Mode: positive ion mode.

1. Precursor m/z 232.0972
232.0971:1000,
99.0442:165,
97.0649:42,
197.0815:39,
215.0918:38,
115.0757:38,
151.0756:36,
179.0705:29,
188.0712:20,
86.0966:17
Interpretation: Best ion formula, uncertain: C13H14NO3+. A better scan would help confirm this. Confidence 0.80. tR 107 s.
Assigned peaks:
m/z 97.0649 C6H9O+
m/z 99.0442 C5H7O2+
m/z 151.0756 C9H11O2+ loss of C4H3NO
m/z 179.0705 C10H11O3+ loss of C3H3N
m/z 188.0712 C11H10NO2+ loss of C2H4O
m/z 232.0971 precursor

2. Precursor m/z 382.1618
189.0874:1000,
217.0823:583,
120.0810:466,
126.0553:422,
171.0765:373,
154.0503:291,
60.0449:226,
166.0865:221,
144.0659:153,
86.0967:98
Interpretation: Tentatively Asp-Thr-Phe, CC(O)C(NC(=O)C(N)CC(=O)O)C(=O)NC(Cc1ccccc1)C(=O)O or a related isomer (C17H23N3O7, [M+H]+). Confidence 0.51. tR 107 s.
Assigned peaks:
m/z 60.0449 C2H6NO+
m/z 86.0967 C5H12N+
m/z 120.0810 C8H10N+
m/z 126.0553 C6H8NO2+
m/z 144.0659 C6H10NO3+
m/z 154.0503 C7H8NO3+
m/z 166.0865 C9H12NO2+
m/z 171.0765 C7H11N2O3+
m/z 189.0874 C7H13N2O4+
m/z 217.0823 C8H13N2O5+
Chance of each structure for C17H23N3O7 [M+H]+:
Thr-Asp-Phe, CC(O)C(N)C(=O)NC(CC(=O)O)C(=O)NC(Cc1ccccc1)C(=O)O: 0.11
Asp-Thr-Phe, CC(O)C(NC(=O)C(N)CC(=O)O)C(=O)NC(Cc1ccccc1)C(=O)O: 0.07
Glu-Ser-Phe, NC(CCC(=O)O)C(=O)NC(CO)C(=O)NC(Cc1ccccc1)C(=O)O: 0.03
other: 0.79

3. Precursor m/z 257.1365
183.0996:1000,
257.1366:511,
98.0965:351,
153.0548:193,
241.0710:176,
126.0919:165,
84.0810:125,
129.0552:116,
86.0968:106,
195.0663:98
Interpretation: By mass alone: 153.0548 C8H9O3+, 126.0919 C7H12NO+, 98.0965 C6H12N+, 86.0968 C5H12N+, 84.0810 C5H10N+. No confident formula. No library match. tR 112 s.

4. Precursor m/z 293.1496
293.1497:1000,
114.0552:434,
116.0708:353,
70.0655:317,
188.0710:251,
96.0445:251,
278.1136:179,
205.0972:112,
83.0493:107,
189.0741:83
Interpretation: Ion C15H21N2O4+, likely [M+H]+ of C15H20N2O4; structure open. A better scan would help confirm this. Confidence 0.89. tR 113 s.
Assigned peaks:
m/z 70.0655 C4H8N+
m/z 83.0493 C5H7O+
m/z 96.0445 C5H6NO+
m/z 114.0552 C5H8NO2+
m/z 116.0708 C5H10NO2+
m/z 188.0710 C11H10NO2+
m/z 205.0972 C11H13N2O2+ loss of C4H8O2
m/z 293.1497 precursor

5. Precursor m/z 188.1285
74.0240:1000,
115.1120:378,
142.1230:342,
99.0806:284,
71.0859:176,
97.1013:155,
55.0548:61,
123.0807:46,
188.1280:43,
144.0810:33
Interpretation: [M+H]+ of C9H17NO3, probably 2-amino-4-oxononanoic acid, CCCCCC(=O)CC(N)C(=O)O. Likely class: Carboxylic acids and derivatives. Confidence 0.70. tR 113 s.
Assigned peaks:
m/z 55.0548 C4H7+
m/z 71.0859 C5H11+ from *CCCCC
m/z 74.0240 C2H4NO2+
m/z 97.1013 C7H13+ loss of C2H5NO3
m/z 99.0806 C6H11O+ from *C(=O)CCCCC
m/z 115.1120 C7H15O+ from *CC(=O)CCCCC
m/z 123.0807 C8H11O+ loss of CH7NO2
m/z 142.1230 C8H16NO+ loss of CH2O2
m/z 188.1280 precursor
Chance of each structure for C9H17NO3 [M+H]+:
2-amino-4-oxononanoic acid, CCCCCC(=O)CC(N)C(=O)O: 0.70
other: 0.30

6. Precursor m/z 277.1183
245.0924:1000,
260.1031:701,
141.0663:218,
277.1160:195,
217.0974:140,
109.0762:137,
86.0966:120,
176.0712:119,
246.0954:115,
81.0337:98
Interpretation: Ion C14H17N2O4+, likely [M+H]+ of C14H16N2O4; structure open. Confidence 0.88. tR 113 s.
Assigned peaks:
m/z 81.0337 C5H5O+
m/z 86.0966 C5H12N+
m/z 109.0762 C6H9N2+
m/z 141.0663 C6H9N2O2+
m/z 176.0712 C10H10NO2+
m/z 217.0974 C12H13N2O2+ loss of C2H4O2
m/z 245.0924 C13H13N2O3+ loss of CH4O
m/z 277.1160 precursor

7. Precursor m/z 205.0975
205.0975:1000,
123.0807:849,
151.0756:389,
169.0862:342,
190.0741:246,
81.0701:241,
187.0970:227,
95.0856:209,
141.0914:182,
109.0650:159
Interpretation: Ion C11H13N2O2+, likely [M+H]+ of C11H12N2O2; structure open. Confidence 0.73. tR 114 s.
Assigned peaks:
m/z 81.0701 C6H9+
m/z 95.0856 C7H11+
m/z 109.0650 C7H9O+ loss of C4H4N2O
m/z 123.0807 C8H11O+ loss of C3H2N2O
m/z 151.0756 C9H11O2+ loss of C2H2N2
m/z 190.0741 C10H10N2O2+•
m/z 205.0975 precursor

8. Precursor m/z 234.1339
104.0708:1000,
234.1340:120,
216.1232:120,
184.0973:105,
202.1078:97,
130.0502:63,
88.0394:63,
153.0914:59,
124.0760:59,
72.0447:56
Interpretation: Tentatively Methyl pantothenate, COC(=O)CCNC(=O)C(O)C(C)(C)CO (C10H19NO5, [M+H]+). Likely class: Carboxylic acids and derivatives. Confidence 0.64. tR 114 s.
Assigned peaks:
m/z 72.0447 C3H6NO+
m/z 88.0394 C3H6NO2+
m/z 104.0708 C4H10NO2+
m/z 124.0760 C7H10NO+
m/z 130.0502 C5H8NO3+
m/z 153.0914 C9H13O2+ loss of CH7NO3
m/z 184.0973 C9H14NO3+ loss of CH6O2
m/z 202.1078 C9H16NO4+ loss of CH4O
m/z 216.1232 C10H18NO4+ loss of H2O
m/z 234.1340 precursor
Chance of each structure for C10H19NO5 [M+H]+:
Methyl pantothenate, COC(=O)CCNC(=O)C(O)C(C)(C)CO: 0.64
other: 0.36

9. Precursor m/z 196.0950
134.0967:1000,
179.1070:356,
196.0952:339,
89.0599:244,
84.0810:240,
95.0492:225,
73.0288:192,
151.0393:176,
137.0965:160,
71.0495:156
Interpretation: The ion is C8H15NNaO3+. This ion alone may not settle the call. tR 115 s.

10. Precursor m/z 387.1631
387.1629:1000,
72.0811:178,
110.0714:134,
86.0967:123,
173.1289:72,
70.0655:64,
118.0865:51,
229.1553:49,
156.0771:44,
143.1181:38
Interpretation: By mass alone: 173.1289 C8H17N2O2+, 156.0771 C6H10N3O2+, 143.1181 C7H15N2O+, 118.0865 C5H12NO2+, 110.0714 C5H8N3+, 86.0967 C5H12N+, 72.0811 C4H10N+, 70.0655 C4H8N+. Candidate ion formulas, none certain: C14H23N6O7+ 0.26. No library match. tR 116 s.

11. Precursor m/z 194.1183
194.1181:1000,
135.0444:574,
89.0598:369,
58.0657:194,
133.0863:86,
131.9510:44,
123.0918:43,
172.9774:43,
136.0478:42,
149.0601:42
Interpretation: Best ion formula, uncertain: C11H16NO2+. Confidence 0.66. tR 117 s.
Assigned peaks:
m/z 58.0657 C3H8N+
m/z 135.0444 C8H7O2+ loss of C3H9N
m/z 149.0601 C9H9O2+ loss of C2H7N
m/z 194.1181 precursor
Chance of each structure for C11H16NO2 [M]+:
(3-carboxyphenyl)methyl-trimethylazanium, C[N+](C)(C)Cc1cccc(C(=O)O)c1: 0.30
(4-carboxyphenyl)methyl-trimethylazanium, C[N+](C)(C)Cc1ccc(C(=O)O)cc1: 0.05
other: 0.65

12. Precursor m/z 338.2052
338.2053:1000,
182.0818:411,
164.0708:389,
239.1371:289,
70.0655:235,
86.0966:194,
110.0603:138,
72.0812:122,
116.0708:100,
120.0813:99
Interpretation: Ion C15H29N3NaO4+, likely [M+Na]+ of C15H29N3O4; structure open. Confidence 0.87. tR 118 s.
Assigned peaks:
m/z 70.0655 C4H8N+
m/z 72.0812 C4H10N+
m/z 86.0966 C5H12N+
m/z 110.0603 C6H8NO+
m/z 116.0708 C5H10NO2+
m/z 120.0813 C8H10N+
m/z 164.0708 C9H10NO2+
m/z 182.0818 C9H12NO3+
m/z 239.1371 C10H20N2NaO3+ loss of C5H9NO
m/z 338.2053 precursor
Chance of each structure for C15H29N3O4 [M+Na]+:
CC(C)C(N)C(=O)NC(C(=O)NC(C(=O)O)C(C)C)C(C)C: 0.10
other: 0.90

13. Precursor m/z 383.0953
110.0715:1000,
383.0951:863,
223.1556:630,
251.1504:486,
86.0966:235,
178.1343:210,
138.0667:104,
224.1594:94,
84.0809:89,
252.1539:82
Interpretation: By mass alone: 138.0667 C6H8N3O+, 110.0715 C5H8N3+, 86.0966 C5H12N+, 84.0809 C5H10N+. No confident formula. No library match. tR 118 s.

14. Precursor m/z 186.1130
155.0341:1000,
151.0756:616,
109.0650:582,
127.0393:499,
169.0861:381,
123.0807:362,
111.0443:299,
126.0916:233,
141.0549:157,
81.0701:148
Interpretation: The ion is C9H16NO3+. Confidence 0.97. tR 119 s.
Assigned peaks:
m/z 81.0701 C6H9+
m/z 109.0650 C7H9O+ loss of C2H7NO2
m/z 111.0443 C6H7O2+ loss of C3H9NO
m/z 123.0807 C8H11O+ loss of CH5NO2
m/z 126.0916 C7H12NO+ loss of C2H4O2
m/z 127.0393 C6H7O3+ loss of C3H9N
m/z 141.0549 C7H9O3+ loss of C2H7N
m/z 151.0756 C9H11O2+ loss of H2O + NH3
m/z 169.0861 C9H13O3+ loss of NH3

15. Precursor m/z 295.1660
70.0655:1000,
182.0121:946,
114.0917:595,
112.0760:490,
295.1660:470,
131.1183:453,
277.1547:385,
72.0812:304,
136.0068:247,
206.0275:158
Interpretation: Tentatively H-Tyr-Ile-OH, CCC(C)C(NC(=O)C(N)Cc1ccc(O)cc1)C(=O)O or a related isomer (C15H22N2O4, [M+H]+). Likely class: Carboxylic acids and derivatives. A better scan would help confirm this. Confidence 0.62. tR 119 s.
Assigned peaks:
m/z 70.0655 C4H8N+
m/z 72.0812 C4H10N+
m/z 112.0760 C6H10NO+
m/z 114.0917 C6H12NO+
m/z 131.1183 C6H15N2O+
m/z 277.1547 C15H21N2O3+ loss of H2O
m/z 295.1660 precursor

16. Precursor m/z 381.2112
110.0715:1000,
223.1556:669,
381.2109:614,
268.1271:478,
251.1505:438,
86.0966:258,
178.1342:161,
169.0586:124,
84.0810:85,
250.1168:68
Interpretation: Ion C16H30N4NaO5+, likely [M+Na]+ of C16H30N4O5; structure open. A better scan would help confirm this. Confidence 0.76. tR 119 s.
Assigned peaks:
m/z 84.0810 C5H10N+
m/z 86.0966 C5H12N+
m/z 110.0715 C5H8N3+
m/z 169.0586 C5H10N2NaO3+
m/z 178.1342 C10H16N3+
m/z 223.1556 C11H19N4O+
m/z 250.1168 C10H17N3NaO3+
m/z 251.1505 C12H19N4O2+
m/z 268.1271 C10H19N3NaO4+
m/z 381.2109 precursor

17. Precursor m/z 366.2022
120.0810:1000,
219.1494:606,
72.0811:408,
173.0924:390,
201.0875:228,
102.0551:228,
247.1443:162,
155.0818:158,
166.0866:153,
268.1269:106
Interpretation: Tentatively Val-Phe-Thr, CC(C)C(N)C(=O)NC(Cc1ccccc1)C(=O)NC(C(=O)O)C(C)O or a related isomer (C18H27N3O5, [M+H]+). Likely class: Polypeptides. Confidence 0.62. tR 120 s.
Assigned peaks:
m/z 72.0811 C4H10N+
m/z 102.0551 C4H8NO2+
m/z 120.0810 C8H10N+
m/z 155.0818 C7H11N2O2+
m/z 166.0866 C9H12NO2+
m/z 173.0924 C7H13N2O3+
m/z 201.0875 C8H13N2O4+
m/z 219.1494 C13H19N2O+
m/z 247.1443 C14H19N2O2+
Chance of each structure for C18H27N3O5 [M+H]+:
Val-Phe-Thr, CC(C)C(N)C(=O)NC(Cc1ccccc1)C(=O)NC(C(=O)O)C(C)O: 0.62
other: 0.38

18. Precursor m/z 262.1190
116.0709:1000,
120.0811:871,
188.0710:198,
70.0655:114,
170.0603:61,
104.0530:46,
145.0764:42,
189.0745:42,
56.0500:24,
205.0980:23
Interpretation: [M+H]+ of C13H15N3O3; probably Glycyl-tryptophan, NCC(=O)NC(Cc1c[nH]c2ccccc12)C(=O)O or a near isomer. Likely class: Carboxylic acids and derivatives. Confidence 0.70. tR 121 s.
Assigned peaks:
m/z 70.0655 C4H8N+
m/z 116.0709 C5H10NO2+
m/z 120.0811 C8H10N+
m/z 145.0764 C9H9N2+
m/z 170.0603 C11H8NO+ loss of C2H8N2O2
m/z 188.0710 C11H10NO2+ loss of C2H6N2O
Chance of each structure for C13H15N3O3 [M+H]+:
Glycyl-tryptophan, NCC(=O)NC(Cc1c[nH]c2ccccc12)C(=O)O: 0.70
other: 0.30

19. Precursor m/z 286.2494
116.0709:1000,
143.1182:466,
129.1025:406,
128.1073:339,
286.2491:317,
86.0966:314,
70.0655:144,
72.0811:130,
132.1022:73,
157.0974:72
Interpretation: Best ion formula, uncertain: C15H32N3O2+. Confidence 0.81. tR 121 s.
Assigned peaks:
m/z 70.0655 C4H8N+
m/z 72.0811 C4H10N+
m/z 86.0966 C5H12N+
m/z 116.0709 C5H10NO2+
m/z 128.1073 C7H14NO+
m/z 129.1025 C6H13N2O+
m/z 132.1022 C6H14NO2+
m/z 143.1182 C7H15N2O+
m/z 157.0974 C7H13N2O2+
m/z 286.2491 precursor

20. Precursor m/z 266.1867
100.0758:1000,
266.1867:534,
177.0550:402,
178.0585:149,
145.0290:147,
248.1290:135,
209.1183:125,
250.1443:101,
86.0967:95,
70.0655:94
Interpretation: Best ion formula, uncertain: C14H24N3O2+. Confidence 0.54. tR 122 s.
Assigned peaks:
m/z 70.0655 C4H8N+
m/z 86.0967 C5H12N+
m/z 100.0758 C5H10NO+
m/z 145.0290 C9H5O2+
m/z 266.1867 precursor

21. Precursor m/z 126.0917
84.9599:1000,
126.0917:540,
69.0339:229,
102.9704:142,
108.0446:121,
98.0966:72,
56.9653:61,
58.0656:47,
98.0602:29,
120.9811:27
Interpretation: Best ion formula, uncertain: C7H12NO+. This ion alone may not settle the call. Much of the strong signal is not assigned to this ion. tR 122 s.

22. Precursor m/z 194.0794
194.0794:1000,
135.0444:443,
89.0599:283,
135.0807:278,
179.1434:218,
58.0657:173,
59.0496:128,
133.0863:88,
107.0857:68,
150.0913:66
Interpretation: Ion C8H13NNaO3+, likely [M+Na]+ of C8H13NO3; structure open. This ion alone may not settle the call. Confidence 0.78. tR 123 s.
Assigned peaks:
m/z 58.0657 C3H8N+
m/z 59.0496 C3H7O+
m/z 89.0599 C4H9O2+
m/z 107.0857 C8H11+ loss of H2NNaO3
m/z 135.0444 C8H7O2+ loss of H6NNaO
m/z 194.0794 precursor

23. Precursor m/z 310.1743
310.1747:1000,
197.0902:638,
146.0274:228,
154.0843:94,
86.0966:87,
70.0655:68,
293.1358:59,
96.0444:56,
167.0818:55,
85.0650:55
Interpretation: Ion C13H25N3NaO4+, likely [M+Na]+ of C13H25N3O4; structure open. A better scan would help confirm this. Confidence 0.76. tR 123 s.
Assigned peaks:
m/z 70.0655 C4H8N+
m/z 85.0650 C5H9O+
m/z 86.0966 C5H12N+
m/z 96.0444 C5H6NO+
m/z 154.0843 C6H13NNaO2+
m/z 167.0818 C8H11N2O2+
m/z 197.0902 C7H14N2NaO3+
m/z 310.1747 precursor

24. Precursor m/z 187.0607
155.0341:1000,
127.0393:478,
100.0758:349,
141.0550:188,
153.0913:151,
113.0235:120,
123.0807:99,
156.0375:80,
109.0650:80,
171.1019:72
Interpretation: Ion C8H11O5+, likely [M+H]+ of C8H10O5; structure open. Confidence 0.77. tR 125 s.
Assigned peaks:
m/z 109.0650 C7H9O+ loss of CH2O4
m/z 113.0235 C5H5O3+ loss of C3H6O2
m/z 127.0393 C6H7O3+ loss of C2H4O2
m/z 141.0550 C7H9O3+ loss of CH2O2
m/z 155.0341 C7H7O4+ loss of CH4O
Chance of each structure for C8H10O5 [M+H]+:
methyl 2-(3-methoxy-5-oxo-2H-furan-2-yl)acetate, COC(=O)CC1OC(=O)C=C1OC: 0.33
methyl 2-(4-hydroxy-3-methyl-5-oxo-2H-furan-2-yl)acetate, COC(=O)CC1OC(=O)C(O)=C1C: 0.04
methyl 3-(2,5-dioxooxolan-3-yl)propanoate, COC(=O)CCC1CC(=O)OC1=O: 0.03
other: 0.60

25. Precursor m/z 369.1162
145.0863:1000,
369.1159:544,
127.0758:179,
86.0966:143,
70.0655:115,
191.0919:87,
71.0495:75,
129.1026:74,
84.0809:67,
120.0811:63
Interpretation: By mass alone: 145.0863 C7H13O3+, 129.1026 C6H13N2O+, 127.0758 C7H11O2+, 120.0811 C8H10N+, 86.0966 C5H12N+, 84.0809 C5H10N+, 71.0495 C4H7O+, 70.0655 C4H8N+. Candidate ion formulas, none certain: C13H17N6O7+ 0.14. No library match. tR 128 s.

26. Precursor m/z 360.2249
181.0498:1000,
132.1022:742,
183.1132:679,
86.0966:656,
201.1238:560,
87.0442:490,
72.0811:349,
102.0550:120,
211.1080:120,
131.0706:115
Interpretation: By mass alone: 132.1022 C6H14NO2+, 131.0706 C6H11O3+, 102.0550 C4H8NO2+, 87.0442 C4H7O2+, 86.0966 C5H12N+, 72.0811 C4H10N+. No confident formula. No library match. tR 130 s.

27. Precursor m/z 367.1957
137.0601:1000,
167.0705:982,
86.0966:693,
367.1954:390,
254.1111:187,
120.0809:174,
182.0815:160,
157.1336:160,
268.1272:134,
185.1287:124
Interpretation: Ion C15H28N4NaO5+, likely [M+Na]+ of C15H28N4O5; structure open. This ion alone may not settle the call. Confidence 0.86. tR 131 s.
Assigned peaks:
m/z 86.0966 C5H12N+
m/z 120.0809 C8H10N+
m/z 137.0601 C8H9O2+
m/z 157.1336 C8H17N2O+
m/z 167.0705 C9H11O3+
m/z 182.0815 C9H12NO3+
m/z 185.1287 C9H17N2O2+
m/z 254.1111 C9H17N3NaO4+
m/z 268.1272 C10H19N3NaO4+ loss of C5H9NO
m/z 367.1954 precursor

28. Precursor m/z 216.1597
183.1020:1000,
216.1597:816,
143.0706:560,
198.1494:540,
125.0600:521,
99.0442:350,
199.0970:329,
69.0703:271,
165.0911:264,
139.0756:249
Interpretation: The ion is C11H22NO3+. Confidence 0.98. tR 131 s.
Assigned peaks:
m/z 69.0703 C5H9+
m/z 99.0442 C5H7O2+
m/z 139.0756 C8H11O2+ loss of C3H11NO
m/z 143.0706 C7H11O3+ loss of C4H11N
m/z 198.1494 C11H20NO2+ loss of H2O
m/z 216.1597 precursor

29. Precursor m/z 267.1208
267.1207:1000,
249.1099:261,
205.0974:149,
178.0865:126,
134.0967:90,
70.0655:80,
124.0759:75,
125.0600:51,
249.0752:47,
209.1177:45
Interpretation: Losses from the precursor: H2O to 249.1099. By mass alone: 134.0967 C9H12N+, 125.0600 C7H9O2+, 124.0759 C7H10NO+, 70.0655 C4H8N+. No confident formula. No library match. tR 132 s.

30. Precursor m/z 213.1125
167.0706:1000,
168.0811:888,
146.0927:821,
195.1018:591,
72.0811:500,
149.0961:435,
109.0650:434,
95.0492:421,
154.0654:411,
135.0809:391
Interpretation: Losses from the precursor: H2O to 195.1018, C2H6O to 167.0706, CH2O2 + H2O to 149.0961. By mass alone: 149.0961 C10H13O+, 146.0927 C5H12N3O2+, 135.0809 C9H11O+, 109.0650 C7H9O+, 95.0492 C6H7O+, 72.0811 C4H10N+. No confident formula. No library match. tR 132 s.

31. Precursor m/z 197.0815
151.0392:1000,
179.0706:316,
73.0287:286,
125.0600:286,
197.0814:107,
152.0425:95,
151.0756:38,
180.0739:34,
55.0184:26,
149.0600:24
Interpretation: Tentatively beta-Hydroxypropiovanillone, COc1cc(C(=O)CCO)ccc1O (C10H12O4, [M+H]+). Likely class: Organooxygen compounds. Confidence 0.57. tR 133 s.
Assigned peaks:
m/z 73.0287 C3H5O2+
m/z 125.0600 C7H9O2+ loss of C3H4O2
m/z 151.0392 C8H7O3+ loss of C2H6O
m/z 179.0706 C10H11O3+ loss of H2O
m/z 197.0814 precursor
Chance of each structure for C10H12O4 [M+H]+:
beta-Hydroxypropiovanillone, COc1cc(C(=O)CCO)ccc1O: 0.57
3-hydroxy-1-(3-hydroxy-4-methoxyphenyl)propan-1-one, COc1ccc(C(=O)CCO)cc1O: 0.03
other: 0.40

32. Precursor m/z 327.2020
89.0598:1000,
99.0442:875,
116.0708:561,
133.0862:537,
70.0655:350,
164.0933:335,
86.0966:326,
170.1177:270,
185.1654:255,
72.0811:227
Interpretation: By mass alone: 170.1177 C9H16NO2+, 164.0933 C7H10N5+, 133.0862 C6H13O3+, 116.0708 C5H10NO2+, 99.0442 C5H7O2+, 89.0598 C4H9O2+, 86.0966 C5H12N+, 72.0811 C4H10N+, 70.0655 C4H8N+. No confident formula. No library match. tR 135 s.

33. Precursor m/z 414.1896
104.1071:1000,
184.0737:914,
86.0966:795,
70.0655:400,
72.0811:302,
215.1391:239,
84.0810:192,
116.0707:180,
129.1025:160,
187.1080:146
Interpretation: A weak lead: LPC 8:1;O2, C16H32NO9P, [M+H]+. Confidence 0.87. tR 136 s.
Assigned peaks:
m/z 70.0655 C4H8N+
m/z 72.0811 C4H10N+
m/z 84.0810 C5H10N+
m/z 86.0966 C5H12N+
m/z 104.1071 C5H14NO+
m/z 116.0707 C5H10NO2+
m/z 184.0737 C5H15NO4P+

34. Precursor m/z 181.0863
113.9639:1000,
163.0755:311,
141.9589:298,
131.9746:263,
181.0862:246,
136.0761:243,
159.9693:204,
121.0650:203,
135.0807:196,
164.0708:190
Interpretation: Best ion formula, uncertain: C10H13O3+. Much of the strong signal is not assigned to this ion. tR 136 s.

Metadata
Species: Homo sapiens
Instrument: Q Exactive
Study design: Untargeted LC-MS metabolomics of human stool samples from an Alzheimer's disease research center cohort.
Material: stool
Data set: U19 Stanford ADRC Samples
